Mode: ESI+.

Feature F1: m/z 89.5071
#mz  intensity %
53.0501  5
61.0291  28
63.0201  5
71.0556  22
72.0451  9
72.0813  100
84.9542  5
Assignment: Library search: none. No formula scored well. It comes off at 367 s.

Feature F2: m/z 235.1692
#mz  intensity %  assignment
57.0706  33  C4H9+ (C11H14O2 lost)
58.9613  1
99.9870  1
123.0439  2  C7H7O2+ (C8H16 lost)
179.1065  23  C11H15O2+ (C4H8 lost)
235.1689  100  C15H23O2+ (precursor)
Assignment: Tentatively 3,5-Ditert-butyl-4-hydroxybenzaldehyde, CC(C)(C)c1cc(C=O)cc(C(C)(C)C)c1O or a related isomer (C15H22O2, [M+H]+). It comes off at 384 s.
Candidates for C15H22O2 [M+H]+, with the chance of each: 3,5-Ditert-butyl-4-hydroxybenzaldehyde, CC(C)(C)c1cc(C=O)cc(C(C)(C)C)c1O: 46%; 3,5-Di-tert-butylsalicylaldehyde, CC(C)(C)c1cc(C=O)c(O)c(C(C)(C)C)c1: 6%; none of these: 48%

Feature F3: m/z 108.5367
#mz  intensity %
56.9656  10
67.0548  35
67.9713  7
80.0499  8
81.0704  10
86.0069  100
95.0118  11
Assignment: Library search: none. No formula scored well. It comes off at 371 s.

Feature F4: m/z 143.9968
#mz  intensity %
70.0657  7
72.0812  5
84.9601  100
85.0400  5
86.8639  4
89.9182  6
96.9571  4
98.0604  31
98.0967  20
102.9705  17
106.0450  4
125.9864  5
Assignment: Reads as inorganic or metal-containing ion. This scan alone may not settle the call. It comes off at 376 s.

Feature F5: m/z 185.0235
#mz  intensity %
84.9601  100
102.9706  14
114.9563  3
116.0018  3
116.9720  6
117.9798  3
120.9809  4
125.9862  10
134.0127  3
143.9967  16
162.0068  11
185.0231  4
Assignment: Likely calcium adduct ion: CaC5H9N2O3+. It comes off at 376 s.

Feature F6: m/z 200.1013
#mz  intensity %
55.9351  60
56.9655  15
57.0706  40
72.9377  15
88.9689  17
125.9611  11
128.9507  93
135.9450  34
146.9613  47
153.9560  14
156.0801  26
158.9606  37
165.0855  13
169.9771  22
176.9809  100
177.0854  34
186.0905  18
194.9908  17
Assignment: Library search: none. No formula scored well. It comes off at 364 s.

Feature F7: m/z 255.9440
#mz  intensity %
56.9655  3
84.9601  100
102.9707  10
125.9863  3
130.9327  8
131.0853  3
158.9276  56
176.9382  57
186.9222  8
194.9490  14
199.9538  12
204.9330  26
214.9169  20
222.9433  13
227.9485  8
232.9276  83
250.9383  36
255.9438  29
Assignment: Reads as inorganic or metal-containing ion. It comes off at 366 s.

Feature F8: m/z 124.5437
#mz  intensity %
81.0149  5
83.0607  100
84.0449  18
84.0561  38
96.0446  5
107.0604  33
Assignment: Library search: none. No formula scored well. It comes off at 381 s.

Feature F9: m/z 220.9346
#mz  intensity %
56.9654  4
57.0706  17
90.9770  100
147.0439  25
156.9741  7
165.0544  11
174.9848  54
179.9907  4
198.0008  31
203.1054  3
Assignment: Reads as inorganic or metal-containing ion. It comes off at 368 s.

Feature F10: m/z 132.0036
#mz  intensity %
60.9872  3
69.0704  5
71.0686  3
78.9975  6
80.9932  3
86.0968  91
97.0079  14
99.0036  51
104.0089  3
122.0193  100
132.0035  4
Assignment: Likely magnesium adduct ion: MgC4H5O2Na+. It comes off at 373 s.

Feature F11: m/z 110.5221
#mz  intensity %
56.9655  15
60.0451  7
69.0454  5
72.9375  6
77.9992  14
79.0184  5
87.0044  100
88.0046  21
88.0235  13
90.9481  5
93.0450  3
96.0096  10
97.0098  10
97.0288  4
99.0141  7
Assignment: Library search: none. No formula scored well. It comes off at 382 s.

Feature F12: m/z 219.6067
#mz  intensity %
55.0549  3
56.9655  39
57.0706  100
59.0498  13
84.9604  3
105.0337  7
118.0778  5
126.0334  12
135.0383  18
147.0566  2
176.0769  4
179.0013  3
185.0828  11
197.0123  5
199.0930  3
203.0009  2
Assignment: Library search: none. No formula scored well. It comes off at 374 s.

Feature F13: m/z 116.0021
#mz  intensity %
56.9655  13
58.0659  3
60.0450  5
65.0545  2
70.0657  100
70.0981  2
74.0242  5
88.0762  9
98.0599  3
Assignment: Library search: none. No formula scored well. It comes off at 371 s.

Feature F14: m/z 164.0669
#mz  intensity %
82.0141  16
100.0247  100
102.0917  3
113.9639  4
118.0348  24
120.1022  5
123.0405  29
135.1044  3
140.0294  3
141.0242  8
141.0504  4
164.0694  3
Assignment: Likely magnesium adduct ion: MgC6H10N3O+. It comes off at 374 s.

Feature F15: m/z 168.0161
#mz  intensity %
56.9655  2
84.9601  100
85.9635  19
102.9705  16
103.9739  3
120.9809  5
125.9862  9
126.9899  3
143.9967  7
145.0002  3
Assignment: Reads as inorganic or metal-containing ion. It comes off at 369 s.

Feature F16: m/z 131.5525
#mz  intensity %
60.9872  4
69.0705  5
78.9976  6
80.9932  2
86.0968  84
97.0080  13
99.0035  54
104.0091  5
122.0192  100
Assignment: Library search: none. No formula scored well. It comes off at 379 s.

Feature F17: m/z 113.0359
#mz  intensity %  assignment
50.0622  1
67.0548  1
68.0501  3
69.0341  30
70.0293  44  C3H4NO+ (HNCO lost)
86.0605  4
90.0009  1
95.0244  5  C4H3N2O+ (H2O lost)
95.0605  1
96.0084  28  C4H2NO2+ (NH3 lost)
113.0347  100  C4H5N2O2+ (precursor)
Assignment: [M+H]+ of C4H4N2O2; best candidate, uncertain: Uracil, O=c1cc[nH]c(=O)[nH]1. It comes off at 367 s.
Candidates for C4H4N2O2 [M+H]+, with the chance of each: Uracil, O=c1cc[nH]c(=O)[nH]1: 52%; none of these: 48%

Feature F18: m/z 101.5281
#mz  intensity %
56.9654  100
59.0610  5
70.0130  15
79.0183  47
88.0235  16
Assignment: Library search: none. No formula scored well. It comes off at 381 s.

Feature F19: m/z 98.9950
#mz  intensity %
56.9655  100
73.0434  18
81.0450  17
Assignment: Reads as inorganic or metal-containing ion. This scan alone may not settle the call. It comes off at 375 s.

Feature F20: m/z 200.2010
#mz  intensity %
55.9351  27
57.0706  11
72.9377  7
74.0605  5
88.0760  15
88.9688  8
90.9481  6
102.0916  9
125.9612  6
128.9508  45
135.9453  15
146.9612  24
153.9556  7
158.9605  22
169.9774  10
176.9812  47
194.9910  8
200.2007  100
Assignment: Ion formula C12H26NO+; adduct and structure open. Some main peaks are unassigned, so the spectrum may be mixed. It comes off at 367 s.

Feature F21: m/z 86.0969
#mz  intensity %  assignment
53.0833  3
58.0659  12  C3H8N+ (C2H4 lost)
69.0341  15
69.0704  25  C5H9+ (NH3 lost)
86.0968  100  C5H12N+ (precursor)
Assignment: C5H12N+; most likely C5H11N as [M+H]+. No structure assigned. It comes off at 379 s.
Candidates for C5H11N [M+H]+, with the chance of each: Piperidine, C1CCNCC1: 41%; 3-methylbutan-1-imine, CC(C)CC=N: 10%; 2-methylbutan-1-imine, CCC(C)C=N: 4%; none of these: 45%

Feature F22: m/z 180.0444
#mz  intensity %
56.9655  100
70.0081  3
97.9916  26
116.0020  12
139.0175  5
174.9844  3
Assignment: Likely calcium adduct ion: CaC6H10N3O+. It comes off at 372 s.

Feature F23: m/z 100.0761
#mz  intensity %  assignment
55.0186  4  C3H3O+ (C2H7N lost)
55.0550  34  C4H7+ (CH3NO lost)
56.0502  2  C3H6N+ (C2H4O lost)
57.0706  17  C4H9+ (HNCO lost)
58.0298  2  C2H4NO+ (C3H6 lost)
58.0658  3  C3H8N+ (C2H2O lost)
58.9614  8
63.0508  2
72.0449  4  C3H6NO+ (C2H4 lost)
72.0816  3  C4H10N+ (CO lost)
81.9632  2
82.0293  2
82.0657  4  C5H8N+ (H2O lost)
83.0133  9
83.0244  9
83.0495  15  C5H7O+ (NH3 lost)
83.0858  19
100.0760  100  C5H10NO+ (precursor)
Assignment: C5H10NO+; most likely C5H9NO as [M+H]+. No structure assigned. It comes off at 374 s.

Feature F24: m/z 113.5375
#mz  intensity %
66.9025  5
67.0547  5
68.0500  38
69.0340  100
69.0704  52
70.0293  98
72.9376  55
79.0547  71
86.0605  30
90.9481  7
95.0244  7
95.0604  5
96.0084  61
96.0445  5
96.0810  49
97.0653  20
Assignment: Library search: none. No formula scored well. It comes off at 377 s.

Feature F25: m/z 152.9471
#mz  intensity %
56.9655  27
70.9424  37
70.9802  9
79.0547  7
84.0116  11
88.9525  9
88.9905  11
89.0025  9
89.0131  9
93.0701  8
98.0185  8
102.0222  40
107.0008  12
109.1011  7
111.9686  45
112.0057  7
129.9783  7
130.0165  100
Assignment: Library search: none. No formula scored well. It comes off at 376 s.

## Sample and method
MS platform: Q Exactive Plus
Preparation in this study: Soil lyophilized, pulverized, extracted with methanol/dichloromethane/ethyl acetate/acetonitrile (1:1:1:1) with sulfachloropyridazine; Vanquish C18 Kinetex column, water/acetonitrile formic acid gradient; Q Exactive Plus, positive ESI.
Run details: method: C18 reverse phase, positive mode, Q Exactive Plus; extract: methanol/dichloromethane/ethyl acetate/acetonitrile 1:1:1:1; setting: city: Choctaw; state: OK; material: backyard soil
Dataset: Universtiy of Oklahoma USA soils 2019
